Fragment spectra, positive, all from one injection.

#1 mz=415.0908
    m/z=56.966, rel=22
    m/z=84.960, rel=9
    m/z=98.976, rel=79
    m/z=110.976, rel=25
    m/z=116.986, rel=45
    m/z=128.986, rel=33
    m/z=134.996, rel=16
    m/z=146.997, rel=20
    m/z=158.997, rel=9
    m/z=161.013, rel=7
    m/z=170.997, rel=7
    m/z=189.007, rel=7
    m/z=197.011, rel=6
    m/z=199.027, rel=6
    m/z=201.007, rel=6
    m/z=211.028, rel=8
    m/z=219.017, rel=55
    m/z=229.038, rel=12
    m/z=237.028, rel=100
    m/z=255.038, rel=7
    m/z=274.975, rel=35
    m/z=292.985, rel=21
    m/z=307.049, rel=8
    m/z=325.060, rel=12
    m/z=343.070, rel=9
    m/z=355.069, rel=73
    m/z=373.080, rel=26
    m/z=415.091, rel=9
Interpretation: Reads as calcium adduct ion (CaC16H23O10+). (p = 0.73). Collision energy 27.5.

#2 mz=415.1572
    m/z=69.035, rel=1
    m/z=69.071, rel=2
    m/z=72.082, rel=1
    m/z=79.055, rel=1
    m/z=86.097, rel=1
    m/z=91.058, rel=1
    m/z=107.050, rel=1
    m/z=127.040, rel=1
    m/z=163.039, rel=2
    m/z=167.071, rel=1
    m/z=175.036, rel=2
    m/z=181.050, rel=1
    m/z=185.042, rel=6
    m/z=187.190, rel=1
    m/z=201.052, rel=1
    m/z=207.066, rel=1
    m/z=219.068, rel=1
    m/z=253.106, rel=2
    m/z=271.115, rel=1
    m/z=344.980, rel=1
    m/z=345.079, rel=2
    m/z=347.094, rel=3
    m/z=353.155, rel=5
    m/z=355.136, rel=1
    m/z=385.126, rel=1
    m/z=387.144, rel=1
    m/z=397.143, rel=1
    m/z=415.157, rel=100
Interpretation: Mass differences fit C2H4O2 to 355.136, C6H10O5 to 253.106. By mass alone: 167.071 C9H11O3+, 107.050 C7H7O+, 86.097 C5H12N+. Commonly read as 86.097 (leucine or isoleucine immonium), though other structures fit. Collision energy 27.5.

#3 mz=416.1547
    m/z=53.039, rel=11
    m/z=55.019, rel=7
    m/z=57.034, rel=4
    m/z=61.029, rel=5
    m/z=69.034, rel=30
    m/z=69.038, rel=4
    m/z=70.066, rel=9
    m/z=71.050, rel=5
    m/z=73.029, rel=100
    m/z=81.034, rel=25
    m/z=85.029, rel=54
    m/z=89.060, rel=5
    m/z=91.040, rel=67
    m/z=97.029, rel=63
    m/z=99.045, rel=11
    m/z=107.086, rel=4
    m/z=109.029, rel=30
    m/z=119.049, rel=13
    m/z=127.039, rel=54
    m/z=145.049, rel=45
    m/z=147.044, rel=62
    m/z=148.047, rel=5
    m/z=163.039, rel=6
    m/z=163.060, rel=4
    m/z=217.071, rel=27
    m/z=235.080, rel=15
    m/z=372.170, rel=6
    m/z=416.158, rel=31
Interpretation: Best ion formula, uncertain: C18H26NO10+. (p = 0.84). Collision energy 27.5.
Annotated peaks: m/z 53.039 C4H5+ | m/z 55.019 C3H3O+ | m/z 57.034 C3H5O+ | m/z 61.029 C2H5O2+ | m/z 69.034 C4H5O+ | m/z 70.066 C4H8N+ | m/z 71.050 C4H7O+ | m/z 73.029 C3H5O2+ | m/z 81.034 C5H5O+ | m/z 85.029 C4H5O2+ | m/z 89.060 C4H9O2+ | m/z 91.040 C3H7O3+ | m/z 97.029 C5H5O2+ | m/z 99.045 C5H7O2+ | m/z 109.029 C6H5O2+ | m/z 119.049 C8H7O+ | m/z 127.039 C6H7O3+ | m/z 145.049 C6H9O4+ | m/z 147.044 C9H7O2+ | m/z 163.039 C9H7O3+ | m/z 163.060 C6H11O5+ | m/z 217.071 C9H13O6+ | m/z 416.158 C18H26NO10+ precursor

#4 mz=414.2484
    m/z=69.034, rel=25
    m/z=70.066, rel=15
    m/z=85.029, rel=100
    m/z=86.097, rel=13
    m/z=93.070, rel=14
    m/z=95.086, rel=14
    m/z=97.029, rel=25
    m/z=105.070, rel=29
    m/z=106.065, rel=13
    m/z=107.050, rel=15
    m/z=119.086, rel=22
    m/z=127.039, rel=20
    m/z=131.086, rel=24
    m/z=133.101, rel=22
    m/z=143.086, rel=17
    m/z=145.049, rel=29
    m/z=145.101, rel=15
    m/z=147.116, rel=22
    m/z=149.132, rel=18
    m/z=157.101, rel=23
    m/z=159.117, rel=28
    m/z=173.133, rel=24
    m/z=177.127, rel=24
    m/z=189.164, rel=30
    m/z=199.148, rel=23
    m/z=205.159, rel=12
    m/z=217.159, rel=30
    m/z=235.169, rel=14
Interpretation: Best ion formula, uncertain: C21H36NO7+. (p = 0.90). Collision energy 27.5.
Annotated peaks: m/z 69.034 C4H5O+ | m/z 85.029 C4H5O2+ | m/z 93.070 C7H9+ | m/z 95.086 C7H11+ | m/z 97.029 C5H5O2+ | m/z 105.070 C8H9+ | m/z 107.050 C7H7O+ | m/z 119.086 C9H11+ | m/z 127.039 C6H7O3+ | m/z 131.086 C10H11+ | m/z 133.101 C10H13+ | m/z 143.086 C11H11+ | m/z 145.049 C6H9O4+ | m/z 145.101 C11H13+ | m/z 147.116 C11H15+ | m/z 149.132 C11H17+ | m/z 157.101 C12H13+ | m/z 159.117 C12H15+ | m/z 173.133 C13H17+ | m/z 177.127 C12H17O+ | m/z 189.164 C14H21+ | m/z 199.148 C15H19+ | m/z 205.159 C14H21O+ | m/z 217.159 C15H21O+ | m/z 235.169 C15H23O2+

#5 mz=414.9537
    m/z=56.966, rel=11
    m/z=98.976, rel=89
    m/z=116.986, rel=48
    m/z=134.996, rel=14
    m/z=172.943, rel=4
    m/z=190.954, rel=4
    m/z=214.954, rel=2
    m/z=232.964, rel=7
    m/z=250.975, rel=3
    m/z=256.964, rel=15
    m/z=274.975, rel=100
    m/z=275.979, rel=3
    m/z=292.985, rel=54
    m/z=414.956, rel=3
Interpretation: Reads as inorganic or metal-containing ion. (p = 0.80). Collision energy 27.5.

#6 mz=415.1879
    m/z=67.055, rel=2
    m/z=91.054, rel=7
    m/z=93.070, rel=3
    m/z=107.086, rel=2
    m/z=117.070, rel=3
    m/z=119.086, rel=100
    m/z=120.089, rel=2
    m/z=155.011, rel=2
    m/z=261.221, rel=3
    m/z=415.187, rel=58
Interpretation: Candidate ion formulas, none certain: C20H32O7P+ (72% of fragment height); C25H28NaO4+ (67% of fragment height). By mass alone: 119.086 C9H11+, 91.054 C7H7+. Collision energy 27.5.

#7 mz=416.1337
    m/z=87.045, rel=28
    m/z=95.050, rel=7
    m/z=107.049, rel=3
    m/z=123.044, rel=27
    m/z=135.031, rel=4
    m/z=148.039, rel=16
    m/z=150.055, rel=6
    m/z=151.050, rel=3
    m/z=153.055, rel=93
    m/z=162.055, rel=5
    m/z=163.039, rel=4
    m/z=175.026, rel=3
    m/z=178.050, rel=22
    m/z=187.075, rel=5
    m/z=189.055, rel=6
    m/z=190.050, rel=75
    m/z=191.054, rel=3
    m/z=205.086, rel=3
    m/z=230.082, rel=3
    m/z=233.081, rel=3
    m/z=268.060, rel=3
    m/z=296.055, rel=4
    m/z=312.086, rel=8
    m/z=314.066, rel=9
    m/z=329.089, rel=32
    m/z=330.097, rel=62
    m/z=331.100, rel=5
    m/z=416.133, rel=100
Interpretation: C21H22NO8+; most likely C21H21NO8 as [M+H]+. No structure assigned. (p = 0.75). Collision energy 27.5.
Annotated peaks: m/z 87.045 C4H7O2+ | m/z 95.050 C6H7O+ | m/z 123.044 C7H7O2+ | m/z 148.039 C8H6NO2+ | m/z 150.055 C8H8NO2+ | m/z 153.055 C8H9O3+ | m/z 162.055 C9H8NO2+ | m/z 163.039 C9H7O3+ | m/z 178.050 C9H8NO3+ | m/z 187.075 C12H11O2+ | m/z 189.055 C11H9O3+ | m/z 190.050 C10H8NO3+ | m/z 296.055 C16H10NO5+ | m/z 312.086 C17H14NO5+ | m/z 314.066 C16H12NO6+ | m/z 330.097 C17H16NO6+ (loss of C4H6O2) | m/z 416.133 C21H22NO8+ precursor

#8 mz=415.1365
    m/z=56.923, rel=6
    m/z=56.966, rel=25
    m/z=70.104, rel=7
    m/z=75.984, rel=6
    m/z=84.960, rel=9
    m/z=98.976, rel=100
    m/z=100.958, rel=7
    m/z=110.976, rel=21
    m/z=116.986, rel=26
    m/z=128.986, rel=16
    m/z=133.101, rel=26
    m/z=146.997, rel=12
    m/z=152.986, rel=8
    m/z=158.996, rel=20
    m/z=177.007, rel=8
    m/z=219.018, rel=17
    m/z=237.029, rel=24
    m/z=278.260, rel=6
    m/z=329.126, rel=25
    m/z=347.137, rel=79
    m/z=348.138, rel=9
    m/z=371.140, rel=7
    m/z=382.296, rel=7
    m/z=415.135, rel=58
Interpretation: Reads as calcium adduct ion (CaC14H28N2O8Na+). (p = 0.58). Collision energy 27.5.
